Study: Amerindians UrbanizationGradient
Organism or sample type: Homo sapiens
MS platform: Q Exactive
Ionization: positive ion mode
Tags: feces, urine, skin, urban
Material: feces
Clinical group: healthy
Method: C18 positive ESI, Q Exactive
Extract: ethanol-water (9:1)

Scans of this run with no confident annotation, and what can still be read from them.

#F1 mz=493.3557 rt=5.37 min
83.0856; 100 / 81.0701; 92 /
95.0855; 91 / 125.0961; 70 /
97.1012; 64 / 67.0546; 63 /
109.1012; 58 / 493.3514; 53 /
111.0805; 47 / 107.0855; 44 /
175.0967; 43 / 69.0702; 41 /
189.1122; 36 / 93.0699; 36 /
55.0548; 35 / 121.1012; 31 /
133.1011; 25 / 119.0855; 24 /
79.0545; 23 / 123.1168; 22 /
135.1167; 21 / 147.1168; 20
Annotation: Formula candidates: C26H53O6S+ (score 0.29, explains 100%). Fragments with one fitting formula: 147.1168 C11H15+, 123.1168 C9H15+, 119.0855 C9H11+, 109.1012 C8H13+, 107.0855 C8H11+, 97.1012 C7H13+, 95.0855 C7H11+, 93.0699 C7H9+, 83.0856 C6H11+, 81.0701 C6H9+, 79.0545 C6H7+, 69.0702 C5H9+, 67.0546 C5H7+, 55.0548 C4H7+.

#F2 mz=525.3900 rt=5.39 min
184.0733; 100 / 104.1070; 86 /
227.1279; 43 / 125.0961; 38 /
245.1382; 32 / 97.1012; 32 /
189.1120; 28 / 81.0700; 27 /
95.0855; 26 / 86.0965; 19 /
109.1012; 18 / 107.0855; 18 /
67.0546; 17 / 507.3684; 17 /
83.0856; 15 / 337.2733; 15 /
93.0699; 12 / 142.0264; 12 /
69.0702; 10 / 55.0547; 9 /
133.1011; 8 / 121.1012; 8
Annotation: Fragments with one fitting formula: 109.1012 C8H13+, 107.0855 C8H11+, 104.1070 C5H14NO+, 97.1012 C7H13+, 95.0855 C7H11+, 93.0699 C7H9+, 86.0965 C5H12N+, 83.0856 C6H11+, 81.0700 C6H9+, 69.0702 C5H9+, 67.0546 C5H7+, 55.0547 C4H7+. Commonly read as 104.1070 (choline), though other structures fit.

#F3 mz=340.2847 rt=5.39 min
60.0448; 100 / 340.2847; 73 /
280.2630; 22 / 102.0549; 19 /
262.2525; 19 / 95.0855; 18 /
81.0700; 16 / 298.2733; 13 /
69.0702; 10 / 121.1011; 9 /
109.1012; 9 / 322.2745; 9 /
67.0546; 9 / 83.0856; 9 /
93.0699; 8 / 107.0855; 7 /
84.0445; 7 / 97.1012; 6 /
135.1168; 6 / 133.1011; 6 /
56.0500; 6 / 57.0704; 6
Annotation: Tentatively the lipid Cer 20:2;O2 (C20H37NO3, [M+H]+). Estimated probability 0.58.
Assigned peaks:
  56.0500 C3H6N+
  57.0704 C4H9+
  60.0448 C2H6NO+
  67.0546 C5H7+
  69.0702 C5H9+
  81.0700 C6H9+
  83.0856 C6H11+
  84.0445 C4H6NO+
  93.0699 C7H9+
  95.0855 C7H11+
  97.1012 C7H13+
  102.0549 C4H8NO2+
  107.0855 C8H11+
  109.1012 C8H13+
  262.2525 C18H32N+ (loss of C2H6O3)
  280.2630 C18H34NO+ (loss of C2H4O2)
  298.2733 C18H36NO2+ (loss of C2H2O)
  322.2745 C20H36NO2+ (loss of H2O)
  340.2847 precursor

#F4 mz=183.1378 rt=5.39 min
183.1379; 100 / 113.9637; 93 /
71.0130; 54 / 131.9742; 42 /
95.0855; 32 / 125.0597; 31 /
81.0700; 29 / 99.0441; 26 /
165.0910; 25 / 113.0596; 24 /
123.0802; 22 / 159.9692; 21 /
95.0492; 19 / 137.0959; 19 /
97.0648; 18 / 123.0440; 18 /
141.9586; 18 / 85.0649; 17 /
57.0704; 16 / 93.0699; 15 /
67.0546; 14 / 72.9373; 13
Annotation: C11H19O2+; most likely C11H18O2 as [M+H]+. No structure assigned. Estimated probability 0.74.
Assigned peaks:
  57.0704 C4H9+ (loss of C7H10O2)
  67.0546 C5H7+ (loss of C6H12O2)
  71.0130 C3H3O2+ (loss of C8H16)
  81.0700 C6H9+ (loss of C5H10O2)
  85.0649 C5H9O+ (loss of C6H10O)
  93.0699 C7H9+ (loss of C4H10O2)
  95.0492 C6H7O+ (loss of C5H12O)
  95.0855 C7H11+ (loss of C4H8O2)
  97.0648 C6H9O+ (loss of C5H10O)
  99.0441 C5H7O2+ (loss of C6H12)
  113.0596 C6H9O2+ (loss of C5H10)
  125.0597 C7H9O2+ (loss of C4H10)
  137.0959 C9H13O+ (loss of C2H6O)
  183.1379 precursor

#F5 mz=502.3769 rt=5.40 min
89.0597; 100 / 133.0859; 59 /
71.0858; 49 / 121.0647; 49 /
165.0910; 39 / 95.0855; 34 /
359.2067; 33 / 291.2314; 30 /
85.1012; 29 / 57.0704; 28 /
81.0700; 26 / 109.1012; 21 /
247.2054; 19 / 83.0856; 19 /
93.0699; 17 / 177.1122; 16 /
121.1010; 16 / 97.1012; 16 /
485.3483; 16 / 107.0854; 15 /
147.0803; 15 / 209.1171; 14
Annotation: [M+NH4]+ of C27H48O7; a weak lead is CCCCCCCCCc1ccc(OCCOCCOCCOCCOCCOCCO)cc1 or something close to it. Estimated probability 0.52.
Assigned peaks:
  57.0704 C4H9+
  71.0858 C5H11+
  81.0700 C6H9+
  83.0856 C6H11+
  85.1012 C6H13+
  93.0699 C7H9+
  95.0855 C7H11+
  97.1012 C7H13+
  107.0854 C8H11+
  109.1012 C8H13+
  121.0647 C8H9O+
  147.0803 C10H11O+
  165.0910 C10H13O2+
  209.1171 C12H17O3+
  247.2054 C17H27O+
  359.2067 C18H31O7+ (loss of C9H21N)
  485.3483 C27H49O7+ (loss of NH3)
Structure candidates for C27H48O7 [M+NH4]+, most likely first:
  0.19 CCCCCCCCCc1ccc(OCCOCCOCCOCCOCCOCCO)cc1
  0.06 CCCCCCC(C)(C)c1ccc(OCCOCCOCCOCCOCCOCCO)cc1
  0.03 CCCCCCCCCc1ccccc1OCCOCCOCCOCCOCCOCCO
  0.72 none of these

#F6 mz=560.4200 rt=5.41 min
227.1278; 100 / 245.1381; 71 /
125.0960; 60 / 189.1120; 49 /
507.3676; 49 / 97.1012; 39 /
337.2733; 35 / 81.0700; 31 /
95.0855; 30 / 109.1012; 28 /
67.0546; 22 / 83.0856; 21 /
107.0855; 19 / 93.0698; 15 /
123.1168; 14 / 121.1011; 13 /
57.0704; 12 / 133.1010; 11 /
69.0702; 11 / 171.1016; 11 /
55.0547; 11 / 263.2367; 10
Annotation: Tentative composition C30H58NO8+.
Assigned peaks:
  55.0547 C4H7+
  57.0704 C4H9+
  67.0546 C5H7+
  69.0702 C5H9+
  81.0700 C6H9+
  83.0856 C6H11+
  93.0698 C7H9+
  95.0855 C7H11+
  97.1012 C7H13+
  107.0855 C8H11+
  109.1012 C8H13+
  123.1168 C9H15+
  171.1016 C9H15O3+
  189.1120 C9H17O4+
  227.1278 C12H19O4+
  245.1381 C12H21O5+
  263.2367 C18H31O+
  337.2733 C21H37O3+
  507.3676 C30H51O6+ (loss of 2 H2O + NH3)

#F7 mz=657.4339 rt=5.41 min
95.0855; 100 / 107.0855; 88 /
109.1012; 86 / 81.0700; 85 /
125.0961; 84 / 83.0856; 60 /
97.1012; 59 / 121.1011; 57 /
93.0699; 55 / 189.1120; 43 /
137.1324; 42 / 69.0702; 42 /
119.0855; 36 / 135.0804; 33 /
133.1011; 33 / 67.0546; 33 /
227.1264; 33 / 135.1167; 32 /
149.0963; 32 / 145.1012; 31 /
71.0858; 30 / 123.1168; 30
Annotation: Formula candidates: C39H61O8+ (score 0.24, explains 100%). Fragments with one fitting formula: 145.1012 C11H13+, 137.1324 C10H17+, 123.1168 C9H15+, 119.0855 C9H11+, 109.1012 C8H13+, 107.0855 C8H11+, 97.1012 C7H13+, 95.0855 C7H11+, 93.0699 C7H9+, 83.0856 C6H11+, 81.0700 C6H9+, 71.0858 C5H11+, 69.0702 C5H9+, 67.0546 C5H7+.

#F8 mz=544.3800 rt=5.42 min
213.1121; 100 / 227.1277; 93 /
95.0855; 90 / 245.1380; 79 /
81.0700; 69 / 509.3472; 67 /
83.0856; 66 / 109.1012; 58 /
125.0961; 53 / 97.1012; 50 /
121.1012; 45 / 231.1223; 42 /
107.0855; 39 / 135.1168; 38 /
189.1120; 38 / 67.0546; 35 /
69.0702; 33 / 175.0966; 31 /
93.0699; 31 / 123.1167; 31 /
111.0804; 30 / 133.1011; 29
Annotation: Fragments with one fitting formula: 123.1167 C9H15+, 109.1012 C8H13+, 107.0855 C8H11+, 97.1012 C7H13+, 95.0855 C7H11+, 93.0699 C7H9+, 83.0856 C6H11+, 81.0700 C6H9+, 69.0702 C5H9+, 67.0546 C5H7+.

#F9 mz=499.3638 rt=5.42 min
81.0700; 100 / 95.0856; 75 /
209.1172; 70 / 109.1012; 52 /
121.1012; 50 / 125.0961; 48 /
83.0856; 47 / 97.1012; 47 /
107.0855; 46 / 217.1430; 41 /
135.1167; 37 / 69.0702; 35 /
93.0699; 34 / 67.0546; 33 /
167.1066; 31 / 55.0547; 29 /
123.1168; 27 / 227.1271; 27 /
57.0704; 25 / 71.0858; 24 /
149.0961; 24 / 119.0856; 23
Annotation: Formula candidates: C28H51O7+ (score 0.85, explains 100%); C29H47N4O3+ (score 0.09, explains 100%). If right, neutral C28H50O7, [M+H]+. Under C28H51O7+: assigned ions: 227.1271 C12H19O4+, 217.1430 C11H21O4+, 209.1172 C12H17O3+, 167.1066 C10H15O2+, 123.1168 C9H15+, 119.0856 C9H11+, 109.1012 C8H13+, 107.0855 C8H11+, 97.1012 C7H13+, 95.0856 C7H11+, 93.0699 C7H9+, 83.0856 C6H11+, 81.0700 C6H9+, 71.0858 C5H11+, 69.0702 C5H9+, 67.0546 C5H7+, 57.0704 C4H9+, 55.0547 C4H7+.

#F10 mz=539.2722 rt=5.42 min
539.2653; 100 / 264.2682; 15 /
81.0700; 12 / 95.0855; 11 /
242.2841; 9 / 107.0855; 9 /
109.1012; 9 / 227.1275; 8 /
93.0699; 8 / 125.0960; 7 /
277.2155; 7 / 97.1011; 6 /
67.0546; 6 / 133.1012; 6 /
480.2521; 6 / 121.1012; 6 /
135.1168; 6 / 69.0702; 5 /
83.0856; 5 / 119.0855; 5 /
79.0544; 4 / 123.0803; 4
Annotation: Fragments with one fitting formula: 119.0855 C9H11+, 109.1012 C8H13+, 107.0855 C8H11+, 97.1011 C7H13+, 95.0855 C7H11+, 93.0699 C7H9+, 83.0856 C6H11+, 81.0700 C6H9+, 79.0544 C6H7+, 69.0702 C5H9+, 67.0546 C5H7+.

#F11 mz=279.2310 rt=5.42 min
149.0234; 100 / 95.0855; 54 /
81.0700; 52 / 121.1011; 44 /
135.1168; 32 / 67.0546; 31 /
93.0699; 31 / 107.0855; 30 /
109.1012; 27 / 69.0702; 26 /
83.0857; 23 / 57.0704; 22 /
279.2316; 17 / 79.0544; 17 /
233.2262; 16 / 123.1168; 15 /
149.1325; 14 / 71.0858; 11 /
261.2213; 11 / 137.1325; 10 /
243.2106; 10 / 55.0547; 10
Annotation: Ion formula C18H31O2+; adduct and structure open. Likely class: Fatty Acyls. Possibly formed in the source. Estimated probability 1.00.
Assigned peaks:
  55.0547 C4H7+
  57.0704 C4H9+
  67.0546 C5H7+
  69.0702 C5H9+
  71.0858 C5H11+
  79.0544 C6H7+
  81.0700 C6H9+ (loss of C12H22O2)
  83.0857 C6H11+ (loss of C12H20O2)
  93.0699 C7H9+ (loss of C11H22O2)
  95.0855 C7H11+ (loss of C11H20O2)
  107.0855 C8H11+ (loss of C10H20O2)
  109.1012 C8H13+ (loss of C10H18O2)
  123.1168 C9H15+ (loss of C9H16O2)
  137.1325 C10H17+ (loss of C8H14O2)
  149.1325 C11H17+ (loss of C7H14O2)
  233.2262 C17H29+ (loss of CH2O2)
  243.2106 C18H27+ (loss of 2 H2O)
  261.2213 C18H29O+ (loss of H2O)
  279.2316 precursor

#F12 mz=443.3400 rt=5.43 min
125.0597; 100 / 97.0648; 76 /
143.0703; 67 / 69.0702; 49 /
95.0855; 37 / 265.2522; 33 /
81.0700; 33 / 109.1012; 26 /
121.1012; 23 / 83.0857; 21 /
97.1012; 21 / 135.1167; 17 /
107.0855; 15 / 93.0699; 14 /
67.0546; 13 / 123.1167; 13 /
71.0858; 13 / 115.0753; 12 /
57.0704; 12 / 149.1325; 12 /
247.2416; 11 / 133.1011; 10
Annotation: Fragments with one fitting formula: 149.1325 C11H17+, 123.1167 C9H15+, 109.1012 C8H13+, 107.0855 C8H11+, 97.1012 C7H13+, 95.0855 C7H11+, 93.0699 C7H9+, 83.0857 C6H11+, 81.0700 C6H9+, 71.0858 C5H11+, 69.0702 C5H9+, 67.0546 C5H7+, 57.0704 C4H9+.

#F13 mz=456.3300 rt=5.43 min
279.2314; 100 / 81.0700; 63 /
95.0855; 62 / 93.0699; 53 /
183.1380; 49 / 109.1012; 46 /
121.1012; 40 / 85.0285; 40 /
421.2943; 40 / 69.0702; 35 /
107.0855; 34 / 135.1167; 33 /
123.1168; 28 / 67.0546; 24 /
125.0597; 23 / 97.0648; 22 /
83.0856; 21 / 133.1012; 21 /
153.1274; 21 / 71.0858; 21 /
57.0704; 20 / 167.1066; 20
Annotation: Formula candidates: C25H46NO6+ (score 0.73, explains 100%). If right, neutral C25H42O6, [M+NH4]+. Under C25H46NO6+: assigned ions: 421.2943 C25H41O5+, 279.2314 C18H31O2+, 183.1380 C11H19O2+, 167.1066 C10H15O2+, 153.1274 C10H17O+, 125.0597 C7H9O2+, 123.1168 C9H15+, 109.1012 C8H13+, 107.0855 C8H11+, 97.0648 C6H9O+, 95.0855 C7H11+, 93.0699 C7H9+, 85.0285 C4H5O2+, 83.0856 C6H11+, 81.0700 C6H9+, 71.0858 C5H11+, 69.0702 C5H9+, 67.0546 C5H7+, 57.0704 C4H9+. Precursor loses H2O + NH3 to 421.2943.

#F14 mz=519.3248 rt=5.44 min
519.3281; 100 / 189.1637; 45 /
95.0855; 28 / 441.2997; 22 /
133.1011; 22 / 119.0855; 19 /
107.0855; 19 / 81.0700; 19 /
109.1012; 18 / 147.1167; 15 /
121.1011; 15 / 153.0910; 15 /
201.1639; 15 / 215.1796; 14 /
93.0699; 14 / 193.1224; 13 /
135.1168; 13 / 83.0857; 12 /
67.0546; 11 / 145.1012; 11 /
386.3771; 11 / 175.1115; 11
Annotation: Formula candidates: C29H47N2O4S+ (score 0.26, explains 96%). Fragments with one fitting formula: 147.1167 C11H15+, 145.1012 C11H13+, 119.0855 C9H11+, 109.1012 C8H13+, 107.0855 C8H11+, 95.0855 C7H11+, 93.0699 C7H9+, 83.0857 C6H11+, 81.0700 C6H9+, 67.0546 C5H7+.

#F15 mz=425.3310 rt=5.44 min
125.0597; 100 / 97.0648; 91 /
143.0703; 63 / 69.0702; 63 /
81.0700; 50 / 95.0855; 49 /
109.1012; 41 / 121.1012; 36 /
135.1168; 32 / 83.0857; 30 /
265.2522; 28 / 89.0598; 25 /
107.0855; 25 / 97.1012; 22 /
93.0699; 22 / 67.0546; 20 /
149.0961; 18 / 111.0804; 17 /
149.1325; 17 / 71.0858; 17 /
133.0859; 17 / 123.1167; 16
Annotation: Fragments with one fitting formula: 149.1325 C11H17+, 123.1167 C9H15+, 109.1012 C8H13+, 107.0855 C8H11+, 97.1012 C7H13+, 95.0855 C7H11+, 93.0699 C7H9+, 89.0598 C4H9O2+, 83.0857 C6H11+, 81.0700 C6H9+, 71.0858 C5H11+, 69.0702 C5H9+, 67.0546 C5H7+. Commonly read as 89.0598 (polyethylene glycol unit), though other structures fit.
